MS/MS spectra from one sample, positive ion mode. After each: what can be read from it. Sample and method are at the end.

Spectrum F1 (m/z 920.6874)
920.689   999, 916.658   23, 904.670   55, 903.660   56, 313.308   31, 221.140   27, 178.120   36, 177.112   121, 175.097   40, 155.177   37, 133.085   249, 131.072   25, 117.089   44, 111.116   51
Likely formula C46H94O16 ([M+NH4]+, ion C46H98NO16+). Confidence 0.78. RT = 519 s.
Ranked candidates for C46H94O16 [M+NH4]+: CCCCCCCCCCCCCCCCOCCOCCOCCOCCOCCOCCOCCOCCOCCOCCOCCOCCOCCOCCOCCO: 45%; something else: 55%
Peak assignments: 111.116 C8H15+; 133.085 C6H13O3+; 175.097 C8H15O4+; 221.140 C13H19NO2+•; 313.308 C20H41O2+; 903.660 C46H95O16+; 920.689 C46H98NO16+ (precursor)

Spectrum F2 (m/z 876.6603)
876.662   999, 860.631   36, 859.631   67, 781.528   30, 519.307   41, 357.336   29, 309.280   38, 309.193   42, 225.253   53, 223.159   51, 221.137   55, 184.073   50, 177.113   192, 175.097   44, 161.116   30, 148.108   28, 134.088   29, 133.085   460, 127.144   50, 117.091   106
Likely formula C44H90O15 ([M+NH4]+, ion C44H94NO15+). Likely class: Organooxygen compounds. Confidence 0.76. RT = 522 s.
Ranked candidates for C44H90O15 [M+NH4]+: CCCCCCCCCCCCCCCCOCCOCCOCCOCCOCCOCCOCCOCCOCCOCCOCCOCCOCCOCCO: 48%; something else: 52%
Peak assignments: 117.091 C6H13O2+; 133.085 C6H13O3+; 161.116 C8H17O3+; 175.097 C8H15O4+; 184.073 C9H12O4+•; 221.137 C10H21O5+; 309.280 C20H37O2+; 357.336 C22H45O3+; 859.631 C44H91O15+; 860.631 C43H90NO15+; 876.662 C44H94NO15+ (precursor)

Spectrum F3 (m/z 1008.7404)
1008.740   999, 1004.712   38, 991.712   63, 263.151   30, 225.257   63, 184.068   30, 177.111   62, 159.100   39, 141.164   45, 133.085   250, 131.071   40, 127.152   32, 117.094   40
Losses from the precursor: NH3 to 991.712. By mass alone: 141.164 C10H21+, 131.071 C6H11O3+. RT = 513 s

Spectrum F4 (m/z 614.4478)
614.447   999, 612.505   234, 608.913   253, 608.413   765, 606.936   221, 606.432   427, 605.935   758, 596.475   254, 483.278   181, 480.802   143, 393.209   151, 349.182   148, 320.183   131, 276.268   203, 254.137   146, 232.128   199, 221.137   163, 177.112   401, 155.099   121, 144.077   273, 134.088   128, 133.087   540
By mass alone: 133.087 C6H13O3+. Often a marker: 133.087 (polyethylene glycol unit); isomers are possible. RT = 513 s

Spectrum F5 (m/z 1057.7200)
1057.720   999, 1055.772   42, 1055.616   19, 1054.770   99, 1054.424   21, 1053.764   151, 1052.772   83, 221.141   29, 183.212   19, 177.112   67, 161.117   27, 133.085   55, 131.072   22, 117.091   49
Tentative composition C52H106NaO19+. Another ion of the same compound would help confirm this. RT = 510 s

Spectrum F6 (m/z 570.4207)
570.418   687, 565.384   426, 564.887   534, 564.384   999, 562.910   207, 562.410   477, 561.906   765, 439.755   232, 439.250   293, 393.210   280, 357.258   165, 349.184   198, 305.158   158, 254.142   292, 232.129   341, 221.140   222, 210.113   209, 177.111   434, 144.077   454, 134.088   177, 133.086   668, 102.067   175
By mass alone: 133.086 C6H13O3+. Often a marker: 133.086 (polyethylene glycol unit); isomers are possible. RT = 520 s

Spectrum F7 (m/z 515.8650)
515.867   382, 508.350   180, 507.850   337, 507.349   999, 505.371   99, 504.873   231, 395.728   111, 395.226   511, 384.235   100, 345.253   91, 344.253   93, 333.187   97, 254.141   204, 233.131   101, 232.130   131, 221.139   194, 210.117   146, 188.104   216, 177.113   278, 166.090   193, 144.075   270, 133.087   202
By mass alone: 133.087 C6H13O3+. Often a marker: 133.087 (polyethylene glycol unit); isomers are possible. RT = 514 s

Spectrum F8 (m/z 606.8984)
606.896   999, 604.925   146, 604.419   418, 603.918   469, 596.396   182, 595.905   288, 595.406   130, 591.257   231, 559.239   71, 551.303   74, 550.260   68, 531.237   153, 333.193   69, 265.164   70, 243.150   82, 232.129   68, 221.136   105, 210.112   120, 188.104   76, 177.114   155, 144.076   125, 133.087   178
By mass alone: 144.076 C5H10N3O2+, 133.087 C6H13O3+. Often a marker: 133.087 (polyethylene glycol unit); isomers are possible. RT = 501 s

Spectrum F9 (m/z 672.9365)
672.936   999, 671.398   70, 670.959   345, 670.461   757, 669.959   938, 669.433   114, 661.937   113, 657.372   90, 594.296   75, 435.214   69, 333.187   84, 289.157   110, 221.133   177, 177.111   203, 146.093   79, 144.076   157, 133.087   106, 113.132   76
By mass alone: 133.087 C6H13O3+, 113.132 C8H17+. RT = 494 s

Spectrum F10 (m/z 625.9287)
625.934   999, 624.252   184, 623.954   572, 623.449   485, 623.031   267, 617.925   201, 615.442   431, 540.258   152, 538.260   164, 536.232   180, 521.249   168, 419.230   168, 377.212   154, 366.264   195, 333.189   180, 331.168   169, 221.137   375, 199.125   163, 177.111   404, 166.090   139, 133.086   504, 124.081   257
By mass alone: 133.086 C6H13O3+. Often a marker: 133.086 (polyethylene glycol unit); isomers are possible. RT = 499 s

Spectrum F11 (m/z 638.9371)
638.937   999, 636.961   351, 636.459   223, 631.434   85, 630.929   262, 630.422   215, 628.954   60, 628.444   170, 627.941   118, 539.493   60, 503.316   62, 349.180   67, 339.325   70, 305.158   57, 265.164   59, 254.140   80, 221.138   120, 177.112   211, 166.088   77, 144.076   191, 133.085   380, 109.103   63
By mass alone: 144.076 C5H10N3O2+. RT = 510 s

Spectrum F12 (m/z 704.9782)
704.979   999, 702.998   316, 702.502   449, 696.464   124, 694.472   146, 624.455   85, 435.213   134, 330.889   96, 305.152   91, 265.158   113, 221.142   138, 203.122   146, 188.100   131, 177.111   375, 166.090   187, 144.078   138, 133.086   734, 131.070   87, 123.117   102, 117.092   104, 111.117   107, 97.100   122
By mass alone: 123.117 C9H15+, 117.092 C6H13O2+, 111.117 C8H15+. RT = 503 s

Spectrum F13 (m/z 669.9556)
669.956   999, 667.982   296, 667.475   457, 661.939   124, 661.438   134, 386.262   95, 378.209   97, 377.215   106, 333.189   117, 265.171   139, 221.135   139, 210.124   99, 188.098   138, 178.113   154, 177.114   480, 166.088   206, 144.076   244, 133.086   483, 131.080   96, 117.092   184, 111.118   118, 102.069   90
By mass alone: 133.086 C6H13O3+, 131.080 C5H11N2O2+, 117.092 C6H13O2+. Often a marker: 133.086 (polyethylene glycol unit); isomers are possible. RT = 494 s

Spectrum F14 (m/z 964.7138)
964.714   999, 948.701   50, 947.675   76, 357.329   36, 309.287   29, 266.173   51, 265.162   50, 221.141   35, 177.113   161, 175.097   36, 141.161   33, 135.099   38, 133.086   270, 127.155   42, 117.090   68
Tentative composition C48H102NO17+. Confidence 0.53. RT = 517 s.
Ranked candidates for C48H98O17 [M+NH4]+: CCCCCCCCCCCCCCCCOCCOCCOCCOCCOCCOCCOCCOCCOCCOCCOCCOCCOCCOCCOCCOCCO: 17%; something else: 83%
Peak assignments: 117.090 C6H13O2+; 133.086 C6H13O3+; 175.097 C8H15O4+; 221.141 C13H19NO2+•; 964.714 C48H102NO17+ (precursor)

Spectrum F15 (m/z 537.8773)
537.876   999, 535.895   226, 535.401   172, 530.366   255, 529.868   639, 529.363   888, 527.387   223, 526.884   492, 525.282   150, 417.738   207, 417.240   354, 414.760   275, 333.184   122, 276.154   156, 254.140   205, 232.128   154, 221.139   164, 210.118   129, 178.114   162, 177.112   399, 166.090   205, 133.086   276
By mass alone: 133.086 C6H13O3+. Often a marker: 133.086 (polyethylene glycol unit); isomers are possible. RT = 510 s

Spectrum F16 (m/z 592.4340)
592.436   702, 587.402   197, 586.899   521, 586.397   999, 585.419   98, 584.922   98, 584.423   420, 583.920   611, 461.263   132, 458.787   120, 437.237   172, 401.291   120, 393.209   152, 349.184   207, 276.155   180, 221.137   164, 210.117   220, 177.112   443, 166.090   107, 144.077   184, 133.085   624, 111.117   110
By mass alone: 111.117 C8H15+. RT = 516 s

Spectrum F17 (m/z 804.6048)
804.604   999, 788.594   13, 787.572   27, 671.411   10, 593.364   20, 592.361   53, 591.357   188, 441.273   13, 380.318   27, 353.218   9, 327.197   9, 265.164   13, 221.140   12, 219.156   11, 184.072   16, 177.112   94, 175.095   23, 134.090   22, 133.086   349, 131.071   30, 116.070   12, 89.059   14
Likely formula C40H82O14 ([M+NH4]+, ion C40H86NO14+). Confidence 0.76. RT = 444 s.
Ranked candidates for C40H82O14 [M+NH4]+: CCCCCCCCCCCCCCOCCOCCOCCOCCOCCOCCOCCOCCOCCOCCOCCOCCOCCO: 46%; something else: 54%
Peak assignments: 131.071 C6H11O3+; 133.086 C6H13O3+; 175.095 C8H15O4+; 380.318 C23H42NO3+; 591.357 C26H55O14+; 787.572 C40H83O14+; 804.604 C40H86NO14+ (precursor)

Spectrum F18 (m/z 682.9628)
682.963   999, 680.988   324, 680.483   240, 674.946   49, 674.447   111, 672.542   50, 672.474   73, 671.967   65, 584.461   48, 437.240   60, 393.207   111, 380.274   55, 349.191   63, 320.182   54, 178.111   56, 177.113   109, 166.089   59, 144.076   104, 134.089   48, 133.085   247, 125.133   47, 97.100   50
By mass alone: 144.076 C5H10N3O2+, 125.133 C9H17+. RT = 506 s

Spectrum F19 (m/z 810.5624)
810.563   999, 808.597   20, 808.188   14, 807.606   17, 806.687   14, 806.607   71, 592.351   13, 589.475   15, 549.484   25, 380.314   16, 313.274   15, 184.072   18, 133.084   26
Tentative composition C45H81NO9P+. RT = 445 s

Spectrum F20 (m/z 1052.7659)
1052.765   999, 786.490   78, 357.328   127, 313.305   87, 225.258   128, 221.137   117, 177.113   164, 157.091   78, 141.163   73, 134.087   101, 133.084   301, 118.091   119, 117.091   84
Tentative composition C52H110NO19+. A better scan would help confirm this. RT = 512 s

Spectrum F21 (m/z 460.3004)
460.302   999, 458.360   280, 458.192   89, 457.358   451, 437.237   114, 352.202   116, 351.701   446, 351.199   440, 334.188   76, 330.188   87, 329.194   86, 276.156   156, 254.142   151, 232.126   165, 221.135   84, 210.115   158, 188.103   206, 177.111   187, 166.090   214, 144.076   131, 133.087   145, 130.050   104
By mass alone: 144.076 C5H10N3O2+, 133.087 C6H13O3+, 130.050 C5H8NO3+. Often a marker: 133.087 (polyethylene glycol unit); isomers are possible. RT = 440 s

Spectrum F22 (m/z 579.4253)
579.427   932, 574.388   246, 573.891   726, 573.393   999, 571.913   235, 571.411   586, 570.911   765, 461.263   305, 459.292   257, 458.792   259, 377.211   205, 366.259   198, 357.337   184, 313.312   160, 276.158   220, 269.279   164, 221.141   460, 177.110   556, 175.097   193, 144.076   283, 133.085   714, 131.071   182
By mass alone: 144.076 C5H10N3O2+, 131.071 C6H11O3+. RT = 504 s

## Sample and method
Organism or sample type: Cyanobacteria
Mass spectrometer: maXis
Study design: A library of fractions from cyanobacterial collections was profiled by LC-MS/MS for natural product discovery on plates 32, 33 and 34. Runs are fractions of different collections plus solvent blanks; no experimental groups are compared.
Data set: Cyanobacteria Plate 32 33 34
